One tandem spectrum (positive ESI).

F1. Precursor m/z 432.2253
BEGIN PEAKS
55.0549=0.051 = C4H7+
72.0811=1.000 = C4H10N+
73.0846=0.048
85.0286=0.115 = C4H5O2+
86.0966=0.264 = C5H12N+
87.0444=0.059 = C4H7O2+
89.0600=0.057
91.8893=0.047
102.1282=0.066 = C6H16N+
115.0394=0.050 = C5H7O3+
117.1025=0.344 = C5H13N2O+
133.0864=0.046
188.0716=0.076 = C11H10NO2+
194.0817=0.092 = C10H12NO3+
211.1082=0.154 = C10H15N2O3+
228.1345=0.314 = C10H18N3O3+
229.1380=0.046
315.1461=0.055 = C16H19N4O3+ (loss of C5H11NO2)
316.1298=0.054 = C16H18N3O4+ (loss of C5H12N2O)
332.1414=0.048
391.1011=0.044
432.2263=0.048 = C21H30N5O5+ precursor
END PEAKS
[M+H]+ of C21H29N5O5; a weak lead is CC(C)C(N)C(=O)NC(CCC(N)=O)C(=O)NC(Cc1c[nH]c2ccccc12)C(=O)O or something close to it. A better scan would help confirm this. (p = 0.64). Retention time: 2.6 min.
Ranked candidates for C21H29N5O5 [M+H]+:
  CC(C)C(N)C(=O)NC(CCC(N)=O)C(=O)NC(Cc1c[nH]c2ccccc12)C(=O)O, p=64%
  other, p=36%

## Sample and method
Sample origin: Homo sapiens
Acquired on: Q Exactive
Preparation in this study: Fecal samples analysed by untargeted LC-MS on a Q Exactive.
Clinical group: inflammatory bowel disease
Material: feces
Data set: IBD Stool Samples Metabolomics
Keywords: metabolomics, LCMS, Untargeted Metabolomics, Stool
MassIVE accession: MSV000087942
